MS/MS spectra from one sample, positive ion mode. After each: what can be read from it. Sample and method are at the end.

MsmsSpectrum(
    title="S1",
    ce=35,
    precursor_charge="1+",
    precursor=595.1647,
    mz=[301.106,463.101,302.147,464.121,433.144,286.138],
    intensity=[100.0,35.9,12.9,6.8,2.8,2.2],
    label=["C17H17O5+","C25H19O9+","","","",""]
)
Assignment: Tentative composition C27H31O15+. A better scan would help confirm this. tR 46.1 min.

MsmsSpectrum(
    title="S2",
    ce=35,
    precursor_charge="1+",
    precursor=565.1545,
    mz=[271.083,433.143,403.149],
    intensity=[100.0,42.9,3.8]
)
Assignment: The ion is C26H29O14+. A better scan would help confirm this. tR 46.1 min.

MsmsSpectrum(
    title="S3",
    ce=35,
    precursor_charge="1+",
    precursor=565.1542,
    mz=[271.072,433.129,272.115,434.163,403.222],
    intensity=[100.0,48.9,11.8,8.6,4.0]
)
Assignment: Tentative composition C26H29O14+. A better scan would help confirm this. Much of the strong signal is not assigned to this ion. tR 45.9 min.

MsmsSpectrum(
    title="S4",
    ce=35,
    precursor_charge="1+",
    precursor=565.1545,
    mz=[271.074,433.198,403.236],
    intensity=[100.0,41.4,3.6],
    label=["C19H11O2+","",""]
)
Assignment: The ion is C26H29O14+. A better scan would help confirm this. tR 46.2 min.
Structure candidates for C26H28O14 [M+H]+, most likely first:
- 0.23 Apiin, O=c1cc(-c2ccc(O)cc2)oc2cc(OC3OC(CO)C(O)C(O)C3OC3OCC(O)(CO)C3O)cc(O)c12
- 0.77 not listed

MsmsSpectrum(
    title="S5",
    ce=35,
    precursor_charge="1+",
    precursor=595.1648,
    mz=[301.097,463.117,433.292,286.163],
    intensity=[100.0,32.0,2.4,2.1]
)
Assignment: Tentative composition C27H31O15+. A better scan would help confirm this. Much of the strong signal is not assigned to this ion. tR 46.0 min.

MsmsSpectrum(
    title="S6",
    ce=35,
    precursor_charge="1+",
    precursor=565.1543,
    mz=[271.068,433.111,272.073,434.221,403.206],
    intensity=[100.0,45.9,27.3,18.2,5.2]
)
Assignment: Tentative composition C26H29O14+. A better scan would help confirm this. tR 46.0 min.

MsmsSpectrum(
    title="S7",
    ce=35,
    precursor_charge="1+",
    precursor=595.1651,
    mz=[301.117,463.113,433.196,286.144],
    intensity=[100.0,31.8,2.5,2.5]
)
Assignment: Tentative composition C27H31O15+. A better scan would help confirm this. Much of the strong signal is not assigned to this ion. tR 45.9 min.

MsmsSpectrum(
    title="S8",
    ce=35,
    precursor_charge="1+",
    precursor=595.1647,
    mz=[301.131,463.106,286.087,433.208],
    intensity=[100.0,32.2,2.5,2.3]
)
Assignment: Tentative composition C27H31O15+. A better scan would help confirm this. Much of the strong signal is not assigned to this ion. tR 46.2 min.

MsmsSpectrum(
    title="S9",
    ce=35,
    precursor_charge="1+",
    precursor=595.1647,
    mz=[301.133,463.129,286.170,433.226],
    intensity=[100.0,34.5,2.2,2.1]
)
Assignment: Tentative composition C27H31O15+. A better scan would help confirm this. Much of the strong signal is not assigned to this ion. tR 46.0 min.

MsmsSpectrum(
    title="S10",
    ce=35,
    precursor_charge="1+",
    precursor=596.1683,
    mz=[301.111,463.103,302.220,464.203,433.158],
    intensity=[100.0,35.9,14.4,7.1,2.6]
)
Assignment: Tentative composition C27H31O15+. The selected precursor is its M+1 isotope peak. tR 46.2 min.

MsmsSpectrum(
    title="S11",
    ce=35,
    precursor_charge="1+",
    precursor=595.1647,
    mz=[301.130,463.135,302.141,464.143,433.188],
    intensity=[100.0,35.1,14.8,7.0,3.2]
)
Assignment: Tentative composition C27H31O15+. A better scan would help confirm this. tR 46.1 min.

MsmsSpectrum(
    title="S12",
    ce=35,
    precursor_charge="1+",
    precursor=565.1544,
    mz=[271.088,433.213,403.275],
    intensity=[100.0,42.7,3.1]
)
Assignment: Tentative composition C26H29O14+. A better scan would help confirm this. Much of the strong signal is not assigned to this ion. tR 46.0 min.

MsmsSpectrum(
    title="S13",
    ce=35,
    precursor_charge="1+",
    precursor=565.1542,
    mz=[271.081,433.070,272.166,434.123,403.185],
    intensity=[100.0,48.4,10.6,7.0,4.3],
    label=["C12H15O7+","","","",""]
)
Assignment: Tentative composition C26H29O14+. tR 45.9 min.
Structure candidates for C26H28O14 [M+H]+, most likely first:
- 0.18 CC(=O)OCC1OC(OC2=CC(=O)c3c(O)c(C)c(C)c(O)c3C2=O)C(OC(C)=O)C(OC(C)=O)C1OC(C)=O
- 0.04 CCOC(=O)c1cc2c(OC3OC(COC(C)=O)C(OC(C)=O)C(OC(C)=O)C3OC(C)=O)ccc(C=O)c2o1
- 0.78 not listed

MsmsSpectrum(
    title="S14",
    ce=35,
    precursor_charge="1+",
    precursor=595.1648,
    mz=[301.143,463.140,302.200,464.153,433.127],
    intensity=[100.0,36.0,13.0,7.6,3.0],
    label=["C18H21O4+","C26H23O8+","","",""]
)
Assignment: Tentative composition C27H31O15+. A better scan would help confirm this. tR 46.0 min.

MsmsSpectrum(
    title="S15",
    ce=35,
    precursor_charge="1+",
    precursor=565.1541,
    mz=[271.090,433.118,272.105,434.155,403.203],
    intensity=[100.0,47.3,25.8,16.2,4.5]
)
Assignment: Tentative composition C26H29O14+. A better scan would help confirm this. Much of the strong signal is not assigned to this ion. tR 46.0 min.

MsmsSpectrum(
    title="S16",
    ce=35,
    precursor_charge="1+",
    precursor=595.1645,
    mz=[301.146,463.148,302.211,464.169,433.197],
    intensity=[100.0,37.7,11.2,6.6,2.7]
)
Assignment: Tentative composition C27H31O15+. A better scan would help confirm this. tR 46.2 min.

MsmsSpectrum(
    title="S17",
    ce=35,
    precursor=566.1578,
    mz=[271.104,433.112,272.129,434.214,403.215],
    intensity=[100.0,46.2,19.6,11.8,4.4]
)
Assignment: Tentative composition C26H29O14+. The selected precursor is its M+1 isotope peak. tR 45.9 min.

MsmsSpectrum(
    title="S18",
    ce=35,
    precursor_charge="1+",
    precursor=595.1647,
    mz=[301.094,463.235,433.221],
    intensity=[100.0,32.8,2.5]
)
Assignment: Tentative composition C27H31O15+. A better scan would help confirm this. tR 46.1 min.

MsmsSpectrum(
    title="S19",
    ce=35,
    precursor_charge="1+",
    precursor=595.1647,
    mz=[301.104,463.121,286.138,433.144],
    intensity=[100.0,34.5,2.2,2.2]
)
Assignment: Tentative composition C27H31O15+. A better scan would help confirm this. tR 46.1 min.

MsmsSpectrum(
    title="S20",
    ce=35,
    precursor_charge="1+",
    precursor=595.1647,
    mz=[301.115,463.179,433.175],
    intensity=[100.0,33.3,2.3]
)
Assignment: Tentative composition C27H31O15+. A better scan would help confirm this. tR 46.1 min.

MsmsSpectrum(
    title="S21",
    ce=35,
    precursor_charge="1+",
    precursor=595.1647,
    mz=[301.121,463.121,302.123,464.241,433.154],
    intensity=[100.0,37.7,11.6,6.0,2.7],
    label=["C21H17O2+","","","",""]
)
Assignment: Tentative composition C27H31O15+. A better scan would help confirm this. tR 46.1 min.

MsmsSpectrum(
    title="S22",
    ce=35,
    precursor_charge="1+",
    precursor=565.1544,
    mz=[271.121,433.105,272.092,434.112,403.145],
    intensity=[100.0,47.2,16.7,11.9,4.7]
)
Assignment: Tentative composition C26H29O14+. A better scan would help confirm this. Much of the strong signal is not assigned to this ion. tR 46.0 min.

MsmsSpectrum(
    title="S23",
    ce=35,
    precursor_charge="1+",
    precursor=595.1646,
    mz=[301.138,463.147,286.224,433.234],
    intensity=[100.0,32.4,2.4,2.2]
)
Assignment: Tentative composition C27H31O15+. A better scan would help confirm this. Much of the strong signal is not assigned to this ion. tR 46.2 min.

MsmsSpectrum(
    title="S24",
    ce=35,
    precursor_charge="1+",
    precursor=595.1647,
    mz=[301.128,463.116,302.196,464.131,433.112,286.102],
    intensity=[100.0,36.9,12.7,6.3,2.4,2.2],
    label=["C14H21O7+","","","","",""]
)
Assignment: Tentative composition C27H31O15+. A better scan would help confirm this. tR 46.0 min.

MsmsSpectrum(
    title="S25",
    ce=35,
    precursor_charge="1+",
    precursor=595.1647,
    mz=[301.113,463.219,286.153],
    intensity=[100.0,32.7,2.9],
    label=["C10H21O10+","",""]
)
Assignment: Tentative composition C27H31O15+. tR 46.0 min.

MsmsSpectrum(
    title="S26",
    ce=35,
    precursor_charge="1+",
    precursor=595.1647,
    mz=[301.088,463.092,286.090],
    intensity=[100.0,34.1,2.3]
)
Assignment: Tentative composition C27H31O15+. A better scan would help confirm this. tR 46.1 min.

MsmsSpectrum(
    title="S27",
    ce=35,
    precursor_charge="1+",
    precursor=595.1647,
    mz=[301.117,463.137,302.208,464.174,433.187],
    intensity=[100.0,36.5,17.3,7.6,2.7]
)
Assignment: Tentative composition C27H31O15+. A better scan would help confirm this. Much of the strong signal is not assigned to this ion. tR 46.0 min.

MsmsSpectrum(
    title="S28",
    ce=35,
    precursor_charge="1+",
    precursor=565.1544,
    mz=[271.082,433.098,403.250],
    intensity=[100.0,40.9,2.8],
    label=["C12H15O7+","C17H21O13+",""]
)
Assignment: Tentative composition C26H29O14+. tR 46.2 min.
Structure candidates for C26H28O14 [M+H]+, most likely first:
- 0.24 Schaftoside, O=c1cc(-c2ccc(O)cc2)oc2c(C3OCC(O)C(O)C3O)c(O)c(C3OC(CO)C(O)C(O)C3O)c(O)c12
- 0.04 CC(=O)OCC1OC(OC2=CC(=O)c3c(O)c(C)c(C)c(O)c3C2=O)C(OC(C)=O)C(OC(C)=O)C1OC(C)=O
- 0.72 not listed

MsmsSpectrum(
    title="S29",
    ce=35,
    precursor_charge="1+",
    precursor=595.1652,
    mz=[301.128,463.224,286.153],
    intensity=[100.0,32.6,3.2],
    label=["C14H21O7+","",""]
)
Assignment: Tentative composition C27H31O15+. A better scan would help confirm this. tR 45.9 min.

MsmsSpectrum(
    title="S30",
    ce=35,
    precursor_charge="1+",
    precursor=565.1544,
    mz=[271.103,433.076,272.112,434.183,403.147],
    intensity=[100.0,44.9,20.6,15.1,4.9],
    label=["C9H19O9+","C20H17O11+","","",""]
)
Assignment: Tentative composition C26H29O14+. A better scan would help confirm this. tR 46.2 min.
Structure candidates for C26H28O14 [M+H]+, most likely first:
- 0.20 Schaftoside, O=c1cc(-c2ccc(O)cc2)oc2c(C3OCC(O)C(O)C3O)c(O)c(C3OC(CO)C(O)C(O)C3O)c(O)c12
- 0.03 CC(=O)OCC1OC(OC2=CC(=O)c3c(O)c(C)c(C)c(O)c3C2=O)C(OC(C)=O)C(OC(C)=O)C1OC(C)=O
- 0.77 not listed

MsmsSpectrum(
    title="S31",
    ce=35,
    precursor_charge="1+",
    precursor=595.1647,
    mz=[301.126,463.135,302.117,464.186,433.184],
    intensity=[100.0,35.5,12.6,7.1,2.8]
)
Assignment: Tentative composition C27H31O15+. A better scan would help confirm this. tR 46.0 min.

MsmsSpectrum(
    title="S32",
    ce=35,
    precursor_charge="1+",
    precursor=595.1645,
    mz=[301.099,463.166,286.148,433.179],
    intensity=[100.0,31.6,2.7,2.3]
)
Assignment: Tentative composition C27H31O15+. A better scan would help confirm this. tR 46.2 min.

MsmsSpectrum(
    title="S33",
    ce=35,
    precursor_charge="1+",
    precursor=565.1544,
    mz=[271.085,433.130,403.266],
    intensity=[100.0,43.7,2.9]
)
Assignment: Tentative composition C26H29O14+. A better scan would help confirm this. Much of the strong signal is not assigned to this ion. tR 46.2 min.

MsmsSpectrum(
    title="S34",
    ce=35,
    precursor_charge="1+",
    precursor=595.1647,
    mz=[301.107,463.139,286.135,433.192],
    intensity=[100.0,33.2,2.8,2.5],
    label=["C17H17O5+","C26H23O8+","",""]
)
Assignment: Tentative composition C27H31O15+. A better scan would help confirm this. tR 46.0 min.

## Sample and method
Listed for the study as a whole: Petroselinum crispum, blank sample
Instrument: LTQ-FT (Thermo Fisher Scientific)
Sample metadata: cultivar: Paramount; treatment: cultivation shelf grown, 15N labeled; organism: Petroselinum crispum
Project: LC-MS analysis of parsley
